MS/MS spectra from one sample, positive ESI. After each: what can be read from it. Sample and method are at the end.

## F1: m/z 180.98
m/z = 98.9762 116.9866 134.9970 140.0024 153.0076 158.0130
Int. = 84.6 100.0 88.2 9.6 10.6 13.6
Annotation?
Probably not a sample metabolite as such: calcium adduct ion, CaC4H3N3O3+. Estimated probability 0.65. It comes off at 770 s.

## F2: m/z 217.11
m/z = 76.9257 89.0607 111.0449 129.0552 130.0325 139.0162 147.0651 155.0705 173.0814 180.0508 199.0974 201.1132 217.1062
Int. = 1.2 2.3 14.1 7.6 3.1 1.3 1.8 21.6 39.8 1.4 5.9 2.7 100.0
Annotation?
Unknown. It comes off at 771 s.

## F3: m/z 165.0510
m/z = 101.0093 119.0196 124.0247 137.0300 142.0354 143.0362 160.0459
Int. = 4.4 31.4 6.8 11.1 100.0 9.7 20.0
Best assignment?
Probably not a sample metabolite as such: magnesium adduct ion, MgC6H9N2O2+. Estimated probability 0.94. It comes off at 772 s.

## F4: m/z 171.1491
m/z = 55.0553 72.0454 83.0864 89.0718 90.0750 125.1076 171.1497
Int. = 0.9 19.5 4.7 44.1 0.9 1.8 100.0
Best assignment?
By mass alone: 89.0718 C3H9N2O+, 83.0864 C6H11+. It comes off at 773 s.

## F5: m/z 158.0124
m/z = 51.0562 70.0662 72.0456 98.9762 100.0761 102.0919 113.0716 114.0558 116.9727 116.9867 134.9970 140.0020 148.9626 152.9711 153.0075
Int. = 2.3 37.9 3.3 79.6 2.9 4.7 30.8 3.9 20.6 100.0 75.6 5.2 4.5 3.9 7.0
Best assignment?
Likely inorganic or metal-containing ion. Estimated probability 0.80. It comes off at 773 s.

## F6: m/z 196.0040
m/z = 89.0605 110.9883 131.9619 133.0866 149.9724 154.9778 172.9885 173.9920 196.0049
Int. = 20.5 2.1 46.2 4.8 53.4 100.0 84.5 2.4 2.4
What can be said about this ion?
Likely inorganic or metal-containing ion. Estimated probability 0.80. It comes off at 774 s.

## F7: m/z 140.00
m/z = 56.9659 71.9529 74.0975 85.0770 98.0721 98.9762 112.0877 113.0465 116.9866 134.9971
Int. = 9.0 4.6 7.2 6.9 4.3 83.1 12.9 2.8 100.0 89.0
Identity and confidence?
Likely inorganic or metal-containing ion. Estimated probability 0.80. It comes off at 780 s.

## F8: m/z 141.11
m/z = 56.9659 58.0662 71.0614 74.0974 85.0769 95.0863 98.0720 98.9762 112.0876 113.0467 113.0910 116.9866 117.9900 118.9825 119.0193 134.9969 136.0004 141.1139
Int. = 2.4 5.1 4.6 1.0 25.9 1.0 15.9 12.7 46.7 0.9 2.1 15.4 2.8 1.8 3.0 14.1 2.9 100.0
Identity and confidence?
Unknown. It comes off at 782 s.

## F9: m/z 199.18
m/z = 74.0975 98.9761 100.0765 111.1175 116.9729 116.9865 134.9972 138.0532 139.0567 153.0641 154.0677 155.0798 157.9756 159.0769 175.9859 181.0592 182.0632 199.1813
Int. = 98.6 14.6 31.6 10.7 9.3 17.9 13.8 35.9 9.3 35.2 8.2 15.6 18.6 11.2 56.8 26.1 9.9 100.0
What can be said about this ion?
By mass alone: 111.1175 C8H15+, 100.0765 C5H10NO+. It comes off at 783 s.

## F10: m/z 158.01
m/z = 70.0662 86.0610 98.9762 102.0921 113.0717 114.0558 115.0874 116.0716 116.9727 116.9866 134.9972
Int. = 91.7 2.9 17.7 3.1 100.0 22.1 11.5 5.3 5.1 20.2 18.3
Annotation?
Likely inorganic or metal-containing ion. This scan alone may not settle the call. Estimated probability 0.78. It comes off at 784 s.

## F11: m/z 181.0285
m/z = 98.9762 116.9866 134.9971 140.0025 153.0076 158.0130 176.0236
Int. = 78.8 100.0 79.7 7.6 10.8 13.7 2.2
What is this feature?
Probably not a sample metabolite as such: calcium adduct ion, CaC6H9N2O2+. Estimated probability 0.89. It comes off at 789 s.

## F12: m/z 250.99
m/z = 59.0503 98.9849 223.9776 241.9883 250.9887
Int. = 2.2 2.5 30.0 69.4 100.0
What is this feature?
Likely inorganic or metal-containing ion. Estimated probability 0.80. It comes off at 789 s.

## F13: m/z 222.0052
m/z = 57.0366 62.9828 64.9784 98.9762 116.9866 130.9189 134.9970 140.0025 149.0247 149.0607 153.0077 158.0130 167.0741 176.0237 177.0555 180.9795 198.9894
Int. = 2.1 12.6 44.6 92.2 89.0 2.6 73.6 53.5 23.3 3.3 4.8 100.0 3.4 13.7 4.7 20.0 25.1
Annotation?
Probably not a sample metabolite as such: calcium adduct ion, CaC6H9NO4Na+. Estimated probability 0.94. It comes off at 795 s.

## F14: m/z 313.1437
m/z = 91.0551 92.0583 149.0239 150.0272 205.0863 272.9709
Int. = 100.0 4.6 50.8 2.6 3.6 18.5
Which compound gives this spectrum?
By mass alone: 91.0551 C7H7+. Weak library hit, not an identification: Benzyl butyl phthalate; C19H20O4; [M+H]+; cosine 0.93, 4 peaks. It comes off at 799 s.

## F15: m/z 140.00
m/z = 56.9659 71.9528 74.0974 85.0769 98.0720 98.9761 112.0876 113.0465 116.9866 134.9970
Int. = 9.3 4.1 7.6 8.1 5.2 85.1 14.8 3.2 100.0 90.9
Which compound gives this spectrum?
Likely inorganic or metal-containing ion. Estimated probability 0.80. It comes off at 801 s.

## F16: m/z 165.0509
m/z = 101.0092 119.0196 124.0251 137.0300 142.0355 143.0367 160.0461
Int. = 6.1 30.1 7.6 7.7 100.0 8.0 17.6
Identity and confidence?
Probably not a sample metabolite as such: magnesium adduct ion, MgC6H9N2O2+. Estimated probability 0.94. It comes off at 805 s.

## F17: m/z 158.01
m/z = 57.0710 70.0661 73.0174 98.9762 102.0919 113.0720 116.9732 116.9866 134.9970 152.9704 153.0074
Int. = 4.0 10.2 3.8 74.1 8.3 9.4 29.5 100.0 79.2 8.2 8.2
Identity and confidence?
Likely inorganic or metal-containing ion. Estimated probability 0.80. It comes off at 806 s.

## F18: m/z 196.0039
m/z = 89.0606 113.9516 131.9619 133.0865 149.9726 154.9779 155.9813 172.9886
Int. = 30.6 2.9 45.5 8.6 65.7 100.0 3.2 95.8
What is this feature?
Likely inorganic or metal-containing ion. Estimated probability 0.80. It comes off at 806 s.

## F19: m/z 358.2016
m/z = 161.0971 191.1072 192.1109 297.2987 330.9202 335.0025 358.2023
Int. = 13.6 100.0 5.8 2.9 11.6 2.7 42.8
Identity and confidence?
Not annotated. It comes off at 808 s.

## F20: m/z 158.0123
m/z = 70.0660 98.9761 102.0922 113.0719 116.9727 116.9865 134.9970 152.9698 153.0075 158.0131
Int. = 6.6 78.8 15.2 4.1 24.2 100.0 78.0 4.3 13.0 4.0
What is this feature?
Likely inorganic or metal-containing ion. Estimated probability 0.80. It comes off at 816 s.

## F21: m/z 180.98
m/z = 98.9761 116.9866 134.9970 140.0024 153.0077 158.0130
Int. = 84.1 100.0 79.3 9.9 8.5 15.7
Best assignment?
Probably not a sample metabolite as such: calcium adduct ion, CaC4H3N3O3+. Estimated probability 0.65. It comes off at 819 s.

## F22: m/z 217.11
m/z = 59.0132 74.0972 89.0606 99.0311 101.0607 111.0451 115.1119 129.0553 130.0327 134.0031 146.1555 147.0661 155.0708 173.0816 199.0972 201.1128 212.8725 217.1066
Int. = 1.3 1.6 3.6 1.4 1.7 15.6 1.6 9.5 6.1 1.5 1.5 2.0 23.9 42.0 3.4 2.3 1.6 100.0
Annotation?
By mass alone: 111.0451 C6H7O2+. It comes off at 819 s.

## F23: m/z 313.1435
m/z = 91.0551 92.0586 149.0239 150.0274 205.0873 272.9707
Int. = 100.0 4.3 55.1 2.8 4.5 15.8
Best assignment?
By mass alone: 91.0551 C7H7+. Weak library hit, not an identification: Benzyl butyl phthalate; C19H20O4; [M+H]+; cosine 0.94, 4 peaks. It comes off at 821 s.

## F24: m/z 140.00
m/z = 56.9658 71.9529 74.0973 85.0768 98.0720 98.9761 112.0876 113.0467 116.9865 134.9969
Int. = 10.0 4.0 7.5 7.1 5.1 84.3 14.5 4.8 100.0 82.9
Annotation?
Likely inorganic or metal-containing ion. Estimated probability 0.80. It comes off at 822 s.

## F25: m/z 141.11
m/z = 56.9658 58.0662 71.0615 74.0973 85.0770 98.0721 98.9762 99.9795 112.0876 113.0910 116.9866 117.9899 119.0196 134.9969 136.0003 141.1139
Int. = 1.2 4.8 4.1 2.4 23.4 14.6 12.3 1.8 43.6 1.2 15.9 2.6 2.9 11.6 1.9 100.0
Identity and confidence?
By mass alone: 74.0973 C4H12N+. It comes off at 824 s.

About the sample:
MS platform: Q Exactive
Preparation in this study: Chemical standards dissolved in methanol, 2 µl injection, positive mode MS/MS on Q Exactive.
This injection: run type: standard; material: chemical standards of root exudate compounds; extract: methanol; method: positive mode MS/MS, Q Exactive, 2 µl injection
Title: Library of exudate compounds
MassIVE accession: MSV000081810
